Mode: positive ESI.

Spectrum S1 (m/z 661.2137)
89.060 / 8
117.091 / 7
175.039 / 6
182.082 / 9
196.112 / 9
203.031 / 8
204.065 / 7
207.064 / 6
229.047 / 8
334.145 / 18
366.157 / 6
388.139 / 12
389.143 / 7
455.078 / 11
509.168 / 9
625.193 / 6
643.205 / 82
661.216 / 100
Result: Precursor loses H2O to 643.205. Small ions: 117.091 C6H13O2+, 89.060 C4H9O2+. Tentative formulas, best first: C33H33N4O11+ (score 0.23, explains 96%). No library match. Observed at 12.8 min.

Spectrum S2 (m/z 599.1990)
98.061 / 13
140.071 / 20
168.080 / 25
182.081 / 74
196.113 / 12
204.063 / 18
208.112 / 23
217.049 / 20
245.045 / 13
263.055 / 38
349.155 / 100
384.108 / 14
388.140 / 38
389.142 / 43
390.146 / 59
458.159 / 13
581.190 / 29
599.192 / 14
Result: Precursor loses H2O to 581.190. Small ions: 140.071 C7H10NO2+, 98.061 C5H8NO+. Tentative formulas, best first: C28H31N4O11+ (score 0.19, explains 92%); C29H35N4O6S2+ (score 0.13, explains 100%). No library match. Observed at 12.8 min.

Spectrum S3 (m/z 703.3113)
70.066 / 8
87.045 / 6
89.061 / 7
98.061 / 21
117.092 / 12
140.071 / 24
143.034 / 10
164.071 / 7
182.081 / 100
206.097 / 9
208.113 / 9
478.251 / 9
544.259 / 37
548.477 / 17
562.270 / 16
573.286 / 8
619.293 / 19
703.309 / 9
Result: Small ions: 143.034 C6H7O4+, 140.071 C7H10NO2+, 117.092 C6H13O2+, 98.061 C5H8NO+, 87.045 C4H7O2+. No formula scored well. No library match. Observed at 12.9 min.

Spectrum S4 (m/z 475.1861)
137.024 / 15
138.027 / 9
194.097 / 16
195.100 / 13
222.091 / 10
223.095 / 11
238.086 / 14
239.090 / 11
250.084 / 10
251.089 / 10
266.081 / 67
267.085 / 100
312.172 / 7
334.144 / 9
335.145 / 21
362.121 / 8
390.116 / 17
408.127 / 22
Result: No formula scored well. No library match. Observed at 12.9 min.

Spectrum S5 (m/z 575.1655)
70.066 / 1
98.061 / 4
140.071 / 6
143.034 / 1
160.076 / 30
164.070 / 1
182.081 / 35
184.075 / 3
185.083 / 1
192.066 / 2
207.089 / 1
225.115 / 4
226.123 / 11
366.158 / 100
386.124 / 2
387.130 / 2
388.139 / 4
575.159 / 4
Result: Small ions: 140.071 C7H10NO2+. Tentative formulas, best first: C30H27N2O10+ (score 0.18, explains 92%). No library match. Observed at 12.9 min.

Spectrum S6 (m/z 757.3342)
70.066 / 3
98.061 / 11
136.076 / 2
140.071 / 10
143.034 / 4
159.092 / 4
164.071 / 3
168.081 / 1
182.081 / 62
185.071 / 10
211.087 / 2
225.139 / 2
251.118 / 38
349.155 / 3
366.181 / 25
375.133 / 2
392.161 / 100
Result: Small ions: 140.071 C7H10NO2+, 98.061 C5H8NO+. Tentative formulas, best first: C30H53N4O18+ (score 0.22, explains 100%). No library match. Observed at 13.0 min.

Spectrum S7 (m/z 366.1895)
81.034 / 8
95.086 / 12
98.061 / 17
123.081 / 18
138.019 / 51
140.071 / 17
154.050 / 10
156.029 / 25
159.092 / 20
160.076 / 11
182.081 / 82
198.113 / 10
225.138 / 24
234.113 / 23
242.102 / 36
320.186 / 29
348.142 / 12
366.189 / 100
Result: Precursor loses CH2O2 to 320.186. Small ions: 159.092 C10H11N2+, 154.050 C7H8NO3+, 140.071 C7H10NO2+, 123.081 C8H11O+, 98.061 C5H8NO+, 95.086 C7H11+, 81.034 C5H5O+. No formula scored well. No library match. Observed at 13.0 min.

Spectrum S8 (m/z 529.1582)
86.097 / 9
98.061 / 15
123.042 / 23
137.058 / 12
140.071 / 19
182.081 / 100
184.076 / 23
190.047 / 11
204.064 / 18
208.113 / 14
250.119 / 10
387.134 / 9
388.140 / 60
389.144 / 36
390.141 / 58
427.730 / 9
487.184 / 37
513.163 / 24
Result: Precursor loses C2H8NO4P to 388.140. Small ions: 140.071 C7H10NO2+, 98.061 C5H8NO+, 86.097 C5H12N+. Tentative formulas, best first: C27H26N2NaO8+ (score 0.16, explains 81%). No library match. Observed at 13.1 min.

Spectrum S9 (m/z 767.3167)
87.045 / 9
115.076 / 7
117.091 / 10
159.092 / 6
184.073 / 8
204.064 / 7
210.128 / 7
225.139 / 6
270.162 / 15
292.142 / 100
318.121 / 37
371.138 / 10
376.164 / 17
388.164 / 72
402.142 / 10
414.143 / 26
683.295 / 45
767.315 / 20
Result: Small ions: 159.092 C10H11N2+, 117.091 C6H13O2+, 115.076 C6H11O2+, 87.045 C4H7O2+. No formula scored well. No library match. Observed at 13.1 min.

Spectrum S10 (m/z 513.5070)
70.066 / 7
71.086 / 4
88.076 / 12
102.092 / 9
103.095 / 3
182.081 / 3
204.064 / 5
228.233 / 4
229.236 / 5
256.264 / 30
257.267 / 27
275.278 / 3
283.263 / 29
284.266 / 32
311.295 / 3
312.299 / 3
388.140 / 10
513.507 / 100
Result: Composition C32H66NO3+; not identified further. The selected precursor is its M+1 isotope peak. Confidence 0.97. Observed at 13.1 min.

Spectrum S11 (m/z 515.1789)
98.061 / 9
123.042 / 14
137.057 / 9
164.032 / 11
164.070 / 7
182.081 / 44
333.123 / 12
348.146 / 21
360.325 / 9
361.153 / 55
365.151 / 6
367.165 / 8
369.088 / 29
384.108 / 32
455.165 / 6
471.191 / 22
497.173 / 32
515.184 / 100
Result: Precursor loses CO2 to 471.191. Small ions: 98.061 C5H8NO+. No formula scored well. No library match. Observed at 13.2 min.

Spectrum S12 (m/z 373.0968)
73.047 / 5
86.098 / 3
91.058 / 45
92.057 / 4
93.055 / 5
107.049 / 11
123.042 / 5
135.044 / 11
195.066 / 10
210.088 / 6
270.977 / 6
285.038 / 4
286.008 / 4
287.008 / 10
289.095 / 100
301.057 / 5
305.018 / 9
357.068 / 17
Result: Small ions: 107.049 C7H7O+, 93.055 C3H9O3+. Tentative formulas, best first: C17H17N4O4S+ (score 0.23, explains 56%). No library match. Observed at 13.2 min.

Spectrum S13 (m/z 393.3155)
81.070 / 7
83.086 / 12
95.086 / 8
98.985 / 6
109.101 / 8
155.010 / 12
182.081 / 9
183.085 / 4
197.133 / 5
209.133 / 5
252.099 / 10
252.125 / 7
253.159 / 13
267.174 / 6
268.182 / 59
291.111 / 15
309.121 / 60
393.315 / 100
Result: Small ions: 109.101 C8H13+, 95.086 C7H11+, 83.086 C6H11+, 81.070 C6H9+. No formula scored well. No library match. Observed at 13.3 min.

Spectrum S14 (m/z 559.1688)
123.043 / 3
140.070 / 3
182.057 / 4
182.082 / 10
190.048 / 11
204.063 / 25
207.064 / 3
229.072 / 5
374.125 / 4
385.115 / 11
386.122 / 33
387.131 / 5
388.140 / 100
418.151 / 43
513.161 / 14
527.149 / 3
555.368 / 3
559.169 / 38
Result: Precursor loses C2H8NO4P to 418.151. Tentative formulas, best first: C28H28N2NaO9+ (score 0.44, explains 80%). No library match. Observed at 13.3 min.

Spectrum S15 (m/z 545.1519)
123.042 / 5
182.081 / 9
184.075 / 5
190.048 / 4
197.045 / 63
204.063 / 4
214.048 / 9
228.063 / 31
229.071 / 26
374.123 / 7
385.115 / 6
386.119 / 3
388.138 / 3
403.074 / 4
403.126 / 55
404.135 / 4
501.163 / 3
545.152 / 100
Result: Tentative formulas, best first: C24H25N4O11+ (score 0.08, explains 93%). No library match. Observed at 13.3 min.

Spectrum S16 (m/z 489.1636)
90.977 / 2
123.042 / 3
182.057 / 8 <C10H9NNaO+>
182.082 / 4
204.063 / 5 <C9H11NNaO3+>
214.048 / 4 <C10H9NNaO3+>
228.064 / 2
229.071 / 13 <C10H13O6+>
345.121 / 2
364.142 / 4
371.160 / 2
387.132 / 3
388.139 / 100
427.167 / 2
443.160 / 2
444.349 / 4
471.154 / 2
489.163 / 82 <precursor>
Result: Ion C25H26N2NaO7+, likely [M+Na]+ of C25H26N2O7; structure open. Confidence 0.78. Observed at 13.3 min.

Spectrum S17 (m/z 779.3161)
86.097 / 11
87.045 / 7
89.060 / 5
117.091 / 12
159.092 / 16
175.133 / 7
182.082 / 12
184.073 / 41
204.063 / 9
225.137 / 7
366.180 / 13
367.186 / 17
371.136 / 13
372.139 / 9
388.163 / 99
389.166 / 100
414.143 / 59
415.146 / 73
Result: Small ions: 159.092 C10H11N2+, 117.091 C6H13O2+, 87.045 C4H7O2+, 86.097 C5H12N+. No formula scored well. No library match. Observed at 13.5 min.

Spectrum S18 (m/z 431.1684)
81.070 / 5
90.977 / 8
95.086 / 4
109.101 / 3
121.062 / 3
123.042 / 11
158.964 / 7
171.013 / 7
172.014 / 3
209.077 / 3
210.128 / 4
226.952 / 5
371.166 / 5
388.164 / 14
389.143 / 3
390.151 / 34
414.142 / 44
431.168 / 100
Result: Precursor loses NH3 to 414.142, HNCO to 388.164. Small ions: 109.101 C8H13+, 95.086 C7H11+, 81.070 C6H9+. No formula scored well. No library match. Observed at 13.6 min.

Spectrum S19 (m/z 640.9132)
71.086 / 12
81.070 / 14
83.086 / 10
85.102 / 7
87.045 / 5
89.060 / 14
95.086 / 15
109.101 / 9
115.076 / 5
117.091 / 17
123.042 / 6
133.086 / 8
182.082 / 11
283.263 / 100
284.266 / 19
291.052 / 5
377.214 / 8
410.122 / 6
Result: Small ions: 133.086 C6H13O3+, 117.091 C6H13O2+, 115.076 C6H11O2+, 109.101 C8H13+, 95.086 C7H11+, 89.060 C4H9O2+, 85.102 C6H13+, 83.086 C6H11+, 81.070 C6H9+, 71.086 C5H11+. No formula scored well. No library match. Observed at 13.7 min.

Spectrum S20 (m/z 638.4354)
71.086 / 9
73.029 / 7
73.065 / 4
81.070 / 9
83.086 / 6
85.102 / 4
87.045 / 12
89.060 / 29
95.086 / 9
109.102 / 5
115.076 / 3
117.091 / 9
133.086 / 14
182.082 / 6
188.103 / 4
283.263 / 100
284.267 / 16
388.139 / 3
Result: Small ions: 133.086 C6H13O3+, 117.091 C6H13O2+, 95.086 C7H11+, 89.060 C4H9O2+, 87.045 C4H7O2+, 83.086 C6H11+, 81.070 C6H9+, 73.029 C3H5O2+, 71.086 C5H11+. No formula scored well. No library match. Observed at 13.7 min.

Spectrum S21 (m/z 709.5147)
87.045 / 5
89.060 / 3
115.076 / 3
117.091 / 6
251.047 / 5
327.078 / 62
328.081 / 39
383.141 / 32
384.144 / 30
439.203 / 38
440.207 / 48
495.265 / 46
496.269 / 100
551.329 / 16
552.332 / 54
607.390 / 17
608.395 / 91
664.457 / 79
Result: Precursor loses C2H7N to 664.457. Small ions: 117.091 C6H13O2+. No formula scored well. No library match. Observed at 13.8 min.

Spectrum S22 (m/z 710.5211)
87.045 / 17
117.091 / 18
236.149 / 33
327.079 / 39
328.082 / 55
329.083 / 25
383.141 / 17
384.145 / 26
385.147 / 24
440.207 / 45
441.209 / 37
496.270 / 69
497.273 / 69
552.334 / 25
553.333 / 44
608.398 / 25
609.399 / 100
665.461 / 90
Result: Small ions: 117.091 C6H13O2+, 87.045 C4H7O2+. No formula scored well. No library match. Observed at 13.8 min.

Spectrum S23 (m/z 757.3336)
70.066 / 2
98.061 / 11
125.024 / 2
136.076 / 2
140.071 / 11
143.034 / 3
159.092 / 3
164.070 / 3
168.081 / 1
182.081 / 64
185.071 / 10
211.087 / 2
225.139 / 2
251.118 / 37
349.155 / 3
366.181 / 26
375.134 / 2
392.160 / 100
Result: Small ions: 140.071 C7H10NO2+, 98.061 C5H8NO+. Tentative formulas, best first: C30H53N4O18+ (score 0.09, explains 100%). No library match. Observed at 13.9 min.

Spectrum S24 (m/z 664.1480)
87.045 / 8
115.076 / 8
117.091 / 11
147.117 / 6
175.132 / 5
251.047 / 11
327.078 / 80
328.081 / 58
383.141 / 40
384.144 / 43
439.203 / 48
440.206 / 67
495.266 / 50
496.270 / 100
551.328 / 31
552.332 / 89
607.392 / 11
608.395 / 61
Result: Small ions: 147.117 C11H15+, 117.091 C6H13O2+, 115.076 C6H11O2+, 87.045 C4H7O2+. No formula scored well. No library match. Observed at 13.9 min.

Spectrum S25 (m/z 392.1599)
70.066 / 6 <C4H8N+>
98.061 / 19 <C5H8NO+>
125.024 / 2
136.076 / 4 <C8H10NO+>
140.071 / 18 <C7H10NO2+>
143.034 / 7 <C6H7O4+>
149.024 / 3 <C8H5O3+>
164.071 / 3
168.081 / 3 <C12H10N+>
182.081 / 78 <C9H12NO3+>
185.071 / 24 <C11H9N2O+>
209.071 / 2
211.087 / 5 <C13H11N2O+>
222.078 / 2
251.118 / 62 <C16H15N2O+>
349.155 / 3
375.136 / 3
392.161 / 100 <precursor>
Result: Ion formula probably C22H22N3O4+. Confidence 0.50. Observed at 13.9 min.

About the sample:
Mass spectrometer: Q Exactive
This injection: run type: blank
Study: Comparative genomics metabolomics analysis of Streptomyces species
